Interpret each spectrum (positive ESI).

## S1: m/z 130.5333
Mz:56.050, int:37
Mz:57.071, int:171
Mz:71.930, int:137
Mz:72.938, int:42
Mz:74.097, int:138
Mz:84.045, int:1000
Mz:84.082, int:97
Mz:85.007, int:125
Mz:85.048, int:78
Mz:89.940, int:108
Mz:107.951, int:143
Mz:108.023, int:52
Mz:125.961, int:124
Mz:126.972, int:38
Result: Likely inorganic or metal-containing ion. This scan alone may not settle the call. Estimated probability 0.78. Retention 6.0 min.

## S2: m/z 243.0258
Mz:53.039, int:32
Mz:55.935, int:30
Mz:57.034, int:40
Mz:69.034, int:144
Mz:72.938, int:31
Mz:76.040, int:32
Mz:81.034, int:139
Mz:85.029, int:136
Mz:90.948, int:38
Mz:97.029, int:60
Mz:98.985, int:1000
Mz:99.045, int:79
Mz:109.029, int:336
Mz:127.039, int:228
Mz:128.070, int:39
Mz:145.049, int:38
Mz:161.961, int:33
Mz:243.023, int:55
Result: [M+H-H2O]+ of C6H13O9P; a weak lead is Glucose 6-phosphate, O=P(O)(O)OCC1OC(O)C(O)C(O)C1O or something close to it. Likely class: Organooxygen compounds. Estimated probability 0.51. Retention 0.5 min.
Peak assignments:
- 69.034: C4H5O+ (loss of C2H7O7P)
- 81.034: C5H5O+ (loss of CH7O7P)
- 85.029: C4H5O2+ (loss of C2H7O6P)
- 97.029: C5H5O2+ (loss of CH7O6P)
- 98.985: H4O4P+ (loss of C6H8O4)
- 99.045: C5H7O2+ (loss of CH5O6P)
- 109.029: C6H5O2+ (loss of H7O6P)
- 127.039: C6H7O3+ (loss of H5O5P)
Structure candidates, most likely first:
- Glucose 6-phosphate, O=P(O)(O)OCC1OC(O)C(O)C(O)C1O as [M+H-H2O]+ (13%)
- O=P1(O)OCC2OC(O)C(O)C(O)C2O1 as [M+H]+ (5%)
- not listed (82%)

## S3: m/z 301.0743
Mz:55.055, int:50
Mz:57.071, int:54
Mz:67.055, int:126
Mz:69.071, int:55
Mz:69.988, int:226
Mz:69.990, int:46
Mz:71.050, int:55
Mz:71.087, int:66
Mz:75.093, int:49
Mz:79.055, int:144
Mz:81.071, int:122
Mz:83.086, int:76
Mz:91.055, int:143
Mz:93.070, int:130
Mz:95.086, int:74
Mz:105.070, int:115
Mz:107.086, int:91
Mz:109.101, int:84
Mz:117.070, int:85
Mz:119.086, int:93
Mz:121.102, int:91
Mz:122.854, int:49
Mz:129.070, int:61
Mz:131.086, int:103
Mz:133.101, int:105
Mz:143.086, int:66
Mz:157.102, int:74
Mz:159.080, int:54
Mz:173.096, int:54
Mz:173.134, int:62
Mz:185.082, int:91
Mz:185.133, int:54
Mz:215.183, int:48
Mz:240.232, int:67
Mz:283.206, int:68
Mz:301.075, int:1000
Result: Best ion formula, uncertain: C18H15NaOP+. This ion alone may not settle the call. Retention 2.7 min.

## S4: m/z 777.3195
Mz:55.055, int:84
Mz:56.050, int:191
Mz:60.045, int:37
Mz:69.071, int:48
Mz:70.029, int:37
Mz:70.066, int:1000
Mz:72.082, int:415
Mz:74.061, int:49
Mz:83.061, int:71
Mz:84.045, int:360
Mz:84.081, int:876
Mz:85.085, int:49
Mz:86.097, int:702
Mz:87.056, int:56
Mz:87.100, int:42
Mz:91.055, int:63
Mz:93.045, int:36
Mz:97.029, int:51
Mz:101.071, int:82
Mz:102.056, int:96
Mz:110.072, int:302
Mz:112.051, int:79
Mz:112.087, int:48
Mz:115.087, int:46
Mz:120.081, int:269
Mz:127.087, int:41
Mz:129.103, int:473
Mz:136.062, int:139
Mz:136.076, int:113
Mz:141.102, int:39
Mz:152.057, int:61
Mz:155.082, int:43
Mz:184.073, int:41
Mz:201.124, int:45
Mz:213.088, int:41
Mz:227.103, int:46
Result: Fragments with one fitting formula: 129.103 C6H13N2O+, 120.081 C8H10N+, 112.051 C4H6N3O+, 110.072 C5H8N3+, 102.056 C4H8NO2+, 101.071 C4H9N2O+, 97.029 C5H5O2+, 91.055 C7H7+, 87.056 C3H7N2O+, 86.097 C5H12N+, 84.081 C5H10N+, 84.045 C4H6NO+, 83.061 C4H7N2+, 72.082 C4H10N+, 70.066 C4H8N+, 56.050 C3H6N+, 55.055 C4H7+. Possible markers: 120.081 (phenylalanine immonium), 110.072 (histidine immonium), 84.081 (lysine or pipecolate immonium). Retention 2.6 min.

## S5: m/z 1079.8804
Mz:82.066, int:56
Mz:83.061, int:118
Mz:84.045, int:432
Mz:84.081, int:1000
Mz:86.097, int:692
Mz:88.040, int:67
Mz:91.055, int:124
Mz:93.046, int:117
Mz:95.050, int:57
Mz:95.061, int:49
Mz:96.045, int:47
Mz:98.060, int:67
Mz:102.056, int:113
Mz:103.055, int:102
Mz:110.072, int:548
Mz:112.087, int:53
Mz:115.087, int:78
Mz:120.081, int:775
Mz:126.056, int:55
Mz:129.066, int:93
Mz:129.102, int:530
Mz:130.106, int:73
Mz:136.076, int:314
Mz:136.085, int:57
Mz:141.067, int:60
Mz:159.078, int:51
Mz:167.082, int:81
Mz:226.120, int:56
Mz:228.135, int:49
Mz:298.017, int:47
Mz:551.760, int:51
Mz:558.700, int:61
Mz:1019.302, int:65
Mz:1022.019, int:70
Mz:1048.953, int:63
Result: Fragments with one fitting formula: 167.082 C8H11N2O2+, 141.067 C6H9N2O2+, 129.066 C5H9N2O2+, 126.056 C6H8NO2+, 120.081 C8H10N+, 115.087 C5H11N2O+, 112.087 C5H10N3+, 110.072 C5H8N3+, 103.055 C8H7+, 102.056 C4H8NO2+, 98.060 C5H8NO+, 95.050 C6H7O+, 93.046 C5H5N2+, 91.055 C7H7+, 88.040 C3H6NO2+, 86.097 C5H12N+, 84.081 C5H10N+, 84.045 C4H6NO+, 83.061 C4H7N2+. Possible markers: 120.081 (phenylalanine immonium), 110.072 (histidine immonium), 86.097 (leucine or isoleucine immonium). Retention 5.9 min.

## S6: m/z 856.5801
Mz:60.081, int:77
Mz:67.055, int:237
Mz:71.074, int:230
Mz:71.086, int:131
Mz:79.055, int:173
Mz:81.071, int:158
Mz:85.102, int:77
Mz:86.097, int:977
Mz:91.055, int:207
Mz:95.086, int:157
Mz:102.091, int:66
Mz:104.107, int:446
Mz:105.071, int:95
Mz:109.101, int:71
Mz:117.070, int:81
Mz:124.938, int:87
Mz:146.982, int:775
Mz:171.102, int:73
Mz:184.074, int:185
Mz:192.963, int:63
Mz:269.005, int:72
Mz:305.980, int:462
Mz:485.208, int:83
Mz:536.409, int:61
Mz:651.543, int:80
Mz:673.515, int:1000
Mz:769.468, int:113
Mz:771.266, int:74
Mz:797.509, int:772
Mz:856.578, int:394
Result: Ion C48H84NNaO8P+, likely [M+Na]+ of C48H84NO8P; structure open. Likely class: Glycerophospholipids. Estimated probability 0.89. Retention 5.5 min.
Peak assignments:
- 60.081: C3H10N+
- 67.055: C5H7+
- 71.086: C5H11+
- 79.055: C6H7+
- 81.071: C6H9+
- 85.102: C6H13+
- 86.097: C5H12N+
- 91.055: C7H7+
- 95.086: C7H11+
- 102.091: C5H12NO+
- 104.107: C5H14NO+
- 105.071: C8H9+
- 109.101: C8H13+
- 117.070: C9H9+
- 146.982: C2H5NaO4P+
- 171.102: C9H15O3+
- 305.980: C10H6NNaO7P+
- 485.208: C25H35NaO6P+
- 856.578: precursor

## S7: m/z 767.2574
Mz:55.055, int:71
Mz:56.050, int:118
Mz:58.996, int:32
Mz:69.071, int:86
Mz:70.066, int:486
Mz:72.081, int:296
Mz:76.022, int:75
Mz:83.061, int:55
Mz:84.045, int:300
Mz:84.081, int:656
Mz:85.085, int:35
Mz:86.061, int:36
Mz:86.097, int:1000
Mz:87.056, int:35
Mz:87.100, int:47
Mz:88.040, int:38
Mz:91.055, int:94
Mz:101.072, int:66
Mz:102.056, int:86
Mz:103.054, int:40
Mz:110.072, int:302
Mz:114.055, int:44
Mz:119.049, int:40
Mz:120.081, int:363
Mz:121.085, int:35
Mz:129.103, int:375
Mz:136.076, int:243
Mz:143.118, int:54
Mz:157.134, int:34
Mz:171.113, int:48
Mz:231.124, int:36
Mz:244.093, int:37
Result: Fragments with one fitting formula: 129.103 C6H13N2O+, 120.081 C8H10N+, 110.072 C5H8N3+, 102.056 C4H8NO2+, 101.072 C4H9N2O+, 91.055 C7H7+, 86.097 C5H12N+, 84.081 C5H10N+, 84.045 C4H6NO+, 83.061 C4H7N2+, 72.081 C4H10N+, 70.066 C4H8N+, 69.071 C5H9+, 56.050 C3H6N+, 55.055 C4H7+. Possible markers: 120.081 (phenylalanine immonium), 110.072 (histidine immonium), 86.097 (leucine or isoleucine immonium). Retention 2.6 min.

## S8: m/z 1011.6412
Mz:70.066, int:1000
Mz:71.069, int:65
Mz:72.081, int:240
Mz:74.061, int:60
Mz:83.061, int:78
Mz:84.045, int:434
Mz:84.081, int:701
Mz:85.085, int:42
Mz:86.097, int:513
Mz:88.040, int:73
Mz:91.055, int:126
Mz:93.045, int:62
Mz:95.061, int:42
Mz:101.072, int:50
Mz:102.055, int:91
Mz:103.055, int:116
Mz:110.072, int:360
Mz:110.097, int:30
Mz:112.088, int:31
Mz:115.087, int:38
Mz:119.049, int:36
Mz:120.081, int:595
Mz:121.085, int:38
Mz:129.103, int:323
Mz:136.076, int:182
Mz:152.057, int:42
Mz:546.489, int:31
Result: Fragments with one fitting formula: 136.076 C8H10NO+, 129.103 C6H13N2O+, 120.081 C8H10N+, 110.072 C5H8N3+, 103.055 C8H7+, 102.055 C4H8NO2+, 101.072 C4H9N2O+, 93.045 C5H5N2+, 91.055 C7H7+, 88.040 C3H6NO2+, 86.097 C5H12N+, 84.081 C5H10N+, 84.045 C4H6NO+, 83.061 C4H7N2+, 74.061 C3H8NO+, 72.081 C4H10N+, 70.066 C4H8N+. Possible markers: 136.076 (tyrosine immonium), 120.081 (phenylalanine immonium), 110.072 (histidine immonium). Retention 2.5 min.

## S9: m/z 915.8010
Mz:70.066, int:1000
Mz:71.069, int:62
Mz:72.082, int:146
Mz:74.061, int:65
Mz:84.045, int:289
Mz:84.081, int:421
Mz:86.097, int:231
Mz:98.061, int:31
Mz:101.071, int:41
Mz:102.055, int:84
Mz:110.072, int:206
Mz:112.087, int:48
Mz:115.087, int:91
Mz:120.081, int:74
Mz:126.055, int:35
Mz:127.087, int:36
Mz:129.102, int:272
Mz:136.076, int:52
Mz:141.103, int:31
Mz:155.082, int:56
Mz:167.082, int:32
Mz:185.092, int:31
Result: Fragments with one fitting formula: 155.082 C7H11N2O2+, 136.076 C8H10NO+, 129.102 C6H13N2O+, 120.081 C8H10N+, 115.087 C5H11N2O+, 110.072 C5H8N3+, 102.055 C4H8NO2+, 86.097 C5H12N+, 84.081 C5H10N+, 84.045 C4H6NO+, 74.061 C3H8NO+, 72.082 C4H10N+, 70.066 C4H8N+. Possible markers: 110.072 (histidine immonium), 86.097 (leucine or isoleucine immonium), 84.081 (lysine or pipecolate immonium). Retention 2.3 min.

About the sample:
Organism: Mus musculus
Acquired on: Q Exactive Plus
Run details: method: C8 reverse phase, positive polarity, ddMS2, Q Exactive Plus; extract: methanol-water then dichloromethane-methanol; latitude and longitude as deposited: 35.19 N, 97.44 W; treatment: influenza A virus infection; material: lung tissue; health: influenza
Data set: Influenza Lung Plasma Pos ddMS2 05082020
